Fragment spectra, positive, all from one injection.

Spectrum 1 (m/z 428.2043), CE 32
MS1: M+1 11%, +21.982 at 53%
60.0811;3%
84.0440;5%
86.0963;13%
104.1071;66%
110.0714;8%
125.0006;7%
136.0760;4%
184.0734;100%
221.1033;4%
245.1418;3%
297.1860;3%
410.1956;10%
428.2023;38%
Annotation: Probably LPC 9:1;O2, C17H34NO9P, as [M+H]+. (p = 0.76). Eluted at 7.5 min.
Assigned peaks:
84.0440 C4H6NO+
86.0963 C5H12N+
104.1071 C5H14NO+
125.0006 C2H6O4P+
184.0734 C5H15NO4P+
410.1956 C17H33NO8P+ (H2O lost)
428.2023 precursor

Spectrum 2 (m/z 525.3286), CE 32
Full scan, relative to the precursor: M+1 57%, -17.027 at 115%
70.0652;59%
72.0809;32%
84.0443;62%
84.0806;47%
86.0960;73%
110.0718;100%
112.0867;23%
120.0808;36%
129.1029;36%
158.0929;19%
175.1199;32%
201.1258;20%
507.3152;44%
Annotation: Formula candidates: C26H45N4O7+, score 0.59. Top candidate: [M+H]+ of C26H44N4O7. Under C26H45N4O7+: fragments: 175.1199 C6H15N4O2+, 158.0929 C6H12N3O2+, 129.1029 C6H13N2O+, 120.0808 C8H10N+, 112.0867 C5H10N3+, 110.0718 C5H8N3+, 86.0960 C5H12N+, 84.0806 C5H10N+, 84.0443 C4H6NO+, 72.0809 C4H10N+, 70.0652 C4H8N+. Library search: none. Eluted at 7.5 min.

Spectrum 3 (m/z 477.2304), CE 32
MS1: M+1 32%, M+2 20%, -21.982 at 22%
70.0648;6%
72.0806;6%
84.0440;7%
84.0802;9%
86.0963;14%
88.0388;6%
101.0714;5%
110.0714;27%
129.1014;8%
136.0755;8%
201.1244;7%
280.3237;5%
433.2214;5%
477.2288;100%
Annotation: By mass alone: 136.0755 C8H10NO+, 110.0714 C5H8N3+, 101.0714 C4H9N2O+, 88.0388 C3H6NO2+, 86.0963 C5H12N+, 84.0440 C4H6NO+, 72.0806 C4H10N+, 70.0648 C4H8N+. Formula: undetermined. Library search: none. Eluted at 7.5 min.

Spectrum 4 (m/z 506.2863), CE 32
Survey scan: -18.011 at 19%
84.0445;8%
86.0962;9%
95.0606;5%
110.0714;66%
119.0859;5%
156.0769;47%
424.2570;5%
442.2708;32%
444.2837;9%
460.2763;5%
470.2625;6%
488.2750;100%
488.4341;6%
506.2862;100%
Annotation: C26H40N3O7+; most likely C26H39N3O7 as [M+H]+. No structure assigned. (p = 0.79). Eluted at 7.5 min.
Assigned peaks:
84.0445 C4H6NO+
86.0962 C5H12N+
95.0606 C5H7N2+
110.0714 C5H8N3+
119.0859 C9H11+
156.0769 C6H10N3O2+
442.2708 C25H36N3O4+ (CH2O2 + H2O lost)
488.2750 C26H38N3O6+ (H2O lost)
506.2862 precursor

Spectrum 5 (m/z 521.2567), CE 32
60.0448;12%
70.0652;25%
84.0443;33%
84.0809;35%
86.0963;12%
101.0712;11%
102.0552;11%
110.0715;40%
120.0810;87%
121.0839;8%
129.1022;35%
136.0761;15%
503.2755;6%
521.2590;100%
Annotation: By mass alone: 136.0761 C8H10NO+, 129.1022 C6H13N2O+, 120.0810 C8H10N+, 110.0715 C5H8N3+, 102.0552 C4H8NO2+, 101.0712 C4H9N2O+, 86.0963 C5H12N+, 84.0809 C5H10N+, 84.0443 C4H6NO+, 70.0652 C4H8N+, 60.0448 C2H6NO+. Formula: undetermined. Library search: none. The spectrum may be mixed. Eluted at 7.5 min.

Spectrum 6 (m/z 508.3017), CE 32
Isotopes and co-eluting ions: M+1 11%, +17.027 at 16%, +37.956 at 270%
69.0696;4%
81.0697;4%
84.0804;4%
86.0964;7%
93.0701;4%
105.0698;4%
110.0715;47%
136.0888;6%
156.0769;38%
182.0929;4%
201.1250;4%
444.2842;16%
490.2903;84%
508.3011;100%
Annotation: C26H42N3O7+; most likely C26H41N3O7 as [M+H]+. No structure assigned. (p = 0.79). Eluted at 7.5 min.
Assigned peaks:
69.0696 C5H9+
81.0697 C6H9+
84.0804 C5H10N+
86.0964 C5H12N+
93.0701 C7H9+
105.0698 C8H9+
110.0715 C5H8N3+
156.0769 C6H10N3O2+
182.0929 C8H12N3O2+
444.2842 C22H40N2O7+•
490.2903 C26H40N3O6+ (H2O lost)
508.3011 precursor

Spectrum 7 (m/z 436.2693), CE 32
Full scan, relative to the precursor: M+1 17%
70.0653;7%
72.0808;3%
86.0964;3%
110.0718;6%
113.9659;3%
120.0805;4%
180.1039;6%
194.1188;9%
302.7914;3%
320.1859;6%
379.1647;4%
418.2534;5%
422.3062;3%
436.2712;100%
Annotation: Ion formula C24H38NO6+; adduct and structure open. This scan alone may not settle the call. Eluted at 7.6 min.

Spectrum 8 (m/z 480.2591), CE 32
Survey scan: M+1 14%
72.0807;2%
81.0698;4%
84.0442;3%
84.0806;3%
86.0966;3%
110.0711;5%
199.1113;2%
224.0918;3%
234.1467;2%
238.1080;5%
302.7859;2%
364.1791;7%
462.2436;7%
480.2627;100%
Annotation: By mass alone: 110.0711 C5H8N3+, 86.0966 C5H12N+, 84.0806 C5H10N+, 84.0442 C4H6NO+, 81.0698 C6H9+, 72.0807 C4H10N+. Formula: undetermined. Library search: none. Eluted at 7.6 min.

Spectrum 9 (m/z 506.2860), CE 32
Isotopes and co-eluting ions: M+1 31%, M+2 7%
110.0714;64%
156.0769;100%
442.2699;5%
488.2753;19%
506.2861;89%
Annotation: C26H40N3O7+; most likely C26H39N3O7 as [M+H]+. No structure assigned. (p = 0.83). Eluted at 7.6 min.
Assigned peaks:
110.0714 C5H8N3+
156.0769 C6H10N3O2+
442.2699 C25H36N3O4+ (CH2O2 + H2O lost)
488.2753 C26H38N3O6+ (H2O lost)
506.2861 precursor

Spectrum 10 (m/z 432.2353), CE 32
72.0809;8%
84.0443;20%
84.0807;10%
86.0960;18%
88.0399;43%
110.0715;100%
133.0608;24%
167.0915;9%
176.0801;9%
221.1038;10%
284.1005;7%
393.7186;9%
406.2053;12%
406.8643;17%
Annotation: Best ion formula, uncertain: C22H35NNaO6+. Another ion of the same compound would help confirm this. Eluted at 7.6 min.

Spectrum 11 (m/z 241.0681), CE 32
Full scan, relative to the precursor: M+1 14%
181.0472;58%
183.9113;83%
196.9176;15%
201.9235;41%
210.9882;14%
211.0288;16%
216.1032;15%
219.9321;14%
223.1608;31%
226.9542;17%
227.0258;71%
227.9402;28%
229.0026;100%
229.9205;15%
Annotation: Ion formula C9H14NaO6+; adduct and structure open. Some main peaks are unassigned, so the spectrum may be mixed. Eluted at 7.6 min.

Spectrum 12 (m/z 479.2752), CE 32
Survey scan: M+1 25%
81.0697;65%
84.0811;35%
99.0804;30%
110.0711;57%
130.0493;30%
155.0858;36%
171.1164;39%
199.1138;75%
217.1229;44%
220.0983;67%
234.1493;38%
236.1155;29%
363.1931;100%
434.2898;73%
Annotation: Best ion formula, uncertain: C25H39N2O7+. This scan alone may not settle the call. (p = 0.79). Eluted at 7.6 min.
Assigned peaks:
81.0697 C6H9+
84.0811 C5H10N+
99.0804 C6H11O+
130.0493 C5H8NO3+
155.0858 C12H11+
171.1164 C13H15+
217.1229 C14H17O2+
234.1493 C14H20NO2+
236.1155 C12H16N2O3+•
363.1931 C19H27N2O5+ (C6H12O2 lost)

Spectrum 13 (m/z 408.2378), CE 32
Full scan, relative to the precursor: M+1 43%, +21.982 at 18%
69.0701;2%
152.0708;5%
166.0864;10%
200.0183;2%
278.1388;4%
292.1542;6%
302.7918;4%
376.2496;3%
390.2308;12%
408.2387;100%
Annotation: Best ion formula, uncertain: C22H34NO6+. (p = 0.58). Eluted at 7.6 min.
Assigned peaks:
69.0701 C5H9+
152.0708 C8H10NO2+
166.0864 C9H12NO2+
200.0183 C7H6NO6+
278.1388 C15H20NO4+ (C7H14O2 lost)
292.1542 C16H22NO4+ (C6H12O2 lost)
408.2387 precursor

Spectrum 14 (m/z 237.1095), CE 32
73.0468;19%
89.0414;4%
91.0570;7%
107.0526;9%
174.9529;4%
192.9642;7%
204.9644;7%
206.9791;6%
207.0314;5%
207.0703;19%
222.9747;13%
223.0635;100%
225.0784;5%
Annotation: Reads as siloxane background ion. (p = 0.95) The spectrum may be mixed. Eluted at 7.6 min.

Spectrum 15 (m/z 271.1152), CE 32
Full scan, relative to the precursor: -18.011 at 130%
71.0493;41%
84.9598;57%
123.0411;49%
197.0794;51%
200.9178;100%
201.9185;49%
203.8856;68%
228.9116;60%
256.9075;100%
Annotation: Best ion formula, uncertain: C11H20NaO6+. Another ion of the same compound would help confirm this. Eluted at 7.6 min.

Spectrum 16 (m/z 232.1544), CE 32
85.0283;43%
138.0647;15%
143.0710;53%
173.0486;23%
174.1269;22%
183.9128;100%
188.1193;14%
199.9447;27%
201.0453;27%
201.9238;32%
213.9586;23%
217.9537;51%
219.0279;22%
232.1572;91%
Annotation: By mass alone: 85.0283 C4H5O2+. Formula: undetermined. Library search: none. The spectrum may be mixed. Eluted at 7.6 min.

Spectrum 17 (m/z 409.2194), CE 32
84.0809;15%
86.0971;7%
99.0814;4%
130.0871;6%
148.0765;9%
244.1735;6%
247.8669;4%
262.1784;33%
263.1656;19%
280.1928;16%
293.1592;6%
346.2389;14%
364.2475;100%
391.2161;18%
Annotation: By mass alone: 86.0971 C5H12N+, 84.0809 C5H10N+. Formula: undetermined. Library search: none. The spectrum may be mixed. Eluted at 7.6 min.

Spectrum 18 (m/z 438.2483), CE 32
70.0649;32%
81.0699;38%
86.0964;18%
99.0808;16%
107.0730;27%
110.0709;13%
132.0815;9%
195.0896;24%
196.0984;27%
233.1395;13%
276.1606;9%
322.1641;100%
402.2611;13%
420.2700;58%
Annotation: Best ion formula, uncertain: C23H36NO7+. (p = 0.51) The spectrum may be mixed. Eluted at 7.6 min.
Assigned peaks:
70.0649 C4H8N+
81.0699 C6H9+
86.0964 C5H12N+
99.0808 C6H11O+
107.0730 C7H9N+•
132.0815 C9H10N+
195.0896 C10H13NO3+•
276.1606 C16H22NO3+ (C7H14O4 lost)
322.1641 C17H24NO5+ (C6H12O2 lost)

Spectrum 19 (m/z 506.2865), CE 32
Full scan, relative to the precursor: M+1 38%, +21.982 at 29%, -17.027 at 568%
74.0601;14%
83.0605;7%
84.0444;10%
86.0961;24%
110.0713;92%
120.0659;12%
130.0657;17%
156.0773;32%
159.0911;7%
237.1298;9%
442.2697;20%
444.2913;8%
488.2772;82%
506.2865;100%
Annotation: C26H40N3O7+; most likely C26H39N3O7 as [M+H]+. No structure assigned. This scan alone may not settle the call. (p = 0.72). Eluted at 7.7 min.
Assigned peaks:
74.0601 C3H8NO+
83.0605 C4H7N2+
84.0444 C4H6NO+
86.0961 C5H12N+
110.0713 C5H8N3+
120.0659 C4H10NO3+
130.0657 C9H8N+
156.0773 C6H10N3O2+
159.0911 C10H11N2+
442.2697 C25H36N3O4+ (CH2O2 + H2O lost)
488.2772 C26H38N3O6+ (H2O lost)
506.2865 precursor

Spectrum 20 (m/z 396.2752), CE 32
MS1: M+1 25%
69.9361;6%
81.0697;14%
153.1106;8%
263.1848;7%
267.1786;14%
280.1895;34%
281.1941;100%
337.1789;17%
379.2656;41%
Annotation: Best ion formula, uncertain: C22H38NO5+. This scan alone may not settle the call. Some main peaks are unassigned, so the spectrum may be mixed. Eluted at 7.7 min.

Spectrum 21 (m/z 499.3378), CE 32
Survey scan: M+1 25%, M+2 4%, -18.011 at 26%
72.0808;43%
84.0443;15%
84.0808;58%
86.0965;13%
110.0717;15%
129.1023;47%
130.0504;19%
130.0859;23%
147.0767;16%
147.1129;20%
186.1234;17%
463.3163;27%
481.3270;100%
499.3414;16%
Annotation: C26H47N2O7+; most likely C26H46N2O7 as [M+H]+. No structure assigned. (p = 0.81). Eluted at 7.7 min.
Assigned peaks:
72.0808 C4H10N+
84.0443 C4H6NO+
84.0808 C5H10N+
86.0965 C5H12N+
129.1023 C6H13N2O+
130.0504 C5H8NO3+
130.0859 C6H12NO2+
147.0767 C5H11N2O3+
147.1129 C6H15N2O2+
463.3163 C26H43N2O5+ (2 H2O lost)
481.3270 C26H45N2O6+ (H2O lost)
499.3414 precursor

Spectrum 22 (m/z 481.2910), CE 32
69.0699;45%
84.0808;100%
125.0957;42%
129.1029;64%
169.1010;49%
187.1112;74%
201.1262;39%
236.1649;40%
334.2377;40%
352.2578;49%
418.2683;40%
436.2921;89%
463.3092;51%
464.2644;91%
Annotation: Best ion formula, uncertain: C25H41N2O7+. This scan alone may not settle the call. (p = 0.88) The spectrum may be mixed. Eluted at 7.7 min.
Assigned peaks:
69.0699 C5H9+
84.0808 C5H10N+
125.0957 C8H13O+
129.1029 C6H13N2O+
169.1010 C13H13+
187.1112 C13H15O+
236.1649 C14H22NO2+
334.2377 C20H32NO3+ (C5H9NO4 lost)
436.2921 C24H40N2O5+•
464.2644 C25H38NO7+ (NH3 lost)

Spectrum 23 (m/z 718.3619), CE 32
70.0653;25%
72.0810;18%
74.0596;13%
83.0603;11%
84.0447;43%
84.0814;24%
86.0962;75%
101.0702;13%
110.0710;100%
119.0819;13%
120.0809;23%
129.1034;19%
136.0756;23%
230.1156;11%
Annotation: C30H52N7O13+; most likely C30H51N7O13 as [M+H]+. No structure assigned. This scan alone may not settle the call. (p = 0.87). Eluted at 7.7 min.
Assigned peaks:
70.0653 C4H8N+
72.0810 C4H10N+
74.0596 C3H8NO+
83.0603 C4H7N2+
84.0447 C4H6NO+
84.0814 C5H10N+
86.0962 C5H12N+
101.0702 C4H9N2O+
110.0710 C5H8N3+
119.0819 C4H11N2O2+
120.0809 C8H10N+
136.0756 C8H10NO+
230.1156 C10H12N7+

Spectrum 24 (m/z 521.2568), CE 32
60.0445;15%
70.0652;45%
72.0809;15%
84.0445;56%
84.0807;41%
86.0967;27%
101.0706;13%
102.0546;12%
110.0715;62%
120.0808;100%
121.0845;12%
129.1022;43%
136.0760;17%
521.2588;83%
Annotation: By mass alone: 136.0760 C8H10NO+, 129.1022 C6H13N2O+, 120.0808 C8H10N+, 110.0715 C5H8N3+, 102.0546 C4H8NO2+, 101.0706 C4H9N2O+, 86.0967 C5H12N+, 84.0807 C5H10N+, 84.0445 C4H6NO+, 72.0809 C4H10N+, 70.0652 C4H8N+, 60.0445 C2H6NO+. Formula: undetermined. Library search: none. The spectrum may be mixed. Eluted at 7.7 min.

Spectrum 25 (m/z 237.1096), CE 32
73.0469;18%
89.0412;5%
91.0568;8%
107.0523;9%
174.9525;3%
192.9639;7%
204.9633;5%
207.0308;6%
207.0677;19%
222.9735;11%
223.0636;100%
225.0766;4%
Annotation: Reads as siloxane background ion. (p = 0.95) The spectrum may be mixed. Eluted at 7.7 min.

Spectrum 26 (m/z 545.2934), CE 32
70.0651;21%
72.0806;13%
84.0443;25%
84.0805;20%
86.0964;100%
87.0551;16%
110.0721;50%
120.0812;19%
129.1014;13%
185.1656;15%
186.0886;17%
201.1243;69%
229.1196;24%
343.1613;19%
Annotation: C23H41N6O9+; most likely C23H40N6O9 as [M+H]+. No structure assigned. This scan alone may not settle the call. (p = 0.92) The spectrum may be mixed. Eluted at 7.7 min.
Assigned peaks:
70.0651 C4H8N+
72.0806 C4H10N+
84.0443 C4H6NO+
84.0805 C5H10N+
86.0964 C5H12N+
87.0551 C3H7N2O+
110.0721 C5H8N3+
120.0812 C8H10N+
185.1656 C10H21N2O+
201.1243 C9H17N2O3+
229.1196 C11H13N6+
343.1613 C14H23N4O6+

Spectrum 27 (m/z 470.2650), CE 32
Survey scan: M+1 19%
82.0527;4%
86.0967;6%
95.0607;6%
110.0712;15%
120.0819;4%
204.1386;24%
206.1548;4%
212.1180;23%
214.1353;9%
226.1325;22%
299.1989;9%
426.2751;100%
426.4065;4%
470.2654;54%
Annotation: Best ion formula, uncertain: C26H36N3O5+. (p = 0.82). Eluted at 7.7 min.
Assigned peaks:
86.0967 C5H12N+
95.0607 C5H7N2+
110.0712 C5H8N3+
204.1386 C13H18NO+
212.1180 C13H14N3+
426.2751 C25H36N3O3+ (CO2 lost)
470.2654 precursor

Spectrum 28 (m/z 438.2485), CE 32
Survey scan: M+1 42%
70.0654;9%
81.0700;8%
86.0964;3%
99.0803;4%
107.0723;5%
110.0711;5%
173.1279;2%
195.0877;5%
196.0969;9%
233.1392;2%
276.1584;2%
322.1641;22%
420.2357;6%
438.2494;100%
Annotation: Best ion formula, uncertain: C23H36NO7+. (p = 0.51). Eluted at 7.7 min.
Assigned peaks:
70.0654 C4H8N+
81.0700 C6H9+
86.0964 C5H12N+
99.0803 C6H11O+
107.0723 C7H9N+•
196.0969 C10H14NO3+
233.1392 C11H21O5+
322.1641 C17H24NO5+ (C6H12O2 lost)
438.2494 precursor

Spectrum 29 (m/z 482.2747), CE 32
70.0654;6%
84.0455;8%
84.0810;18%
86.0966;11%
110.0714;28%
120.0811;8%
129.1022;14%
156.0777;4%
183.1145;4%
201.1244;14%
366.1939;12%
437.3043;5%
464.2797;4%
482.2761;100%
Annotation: Ion formula C25H40NO8+; adduct and structure open. This scan alone may not settle the call. The spectrum may be mixed. Eluted at 7.7 min.

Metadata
Mass spectrometer: Thermo Q Exactive HF-X Orbitrap
Run type: pooled QC
Sample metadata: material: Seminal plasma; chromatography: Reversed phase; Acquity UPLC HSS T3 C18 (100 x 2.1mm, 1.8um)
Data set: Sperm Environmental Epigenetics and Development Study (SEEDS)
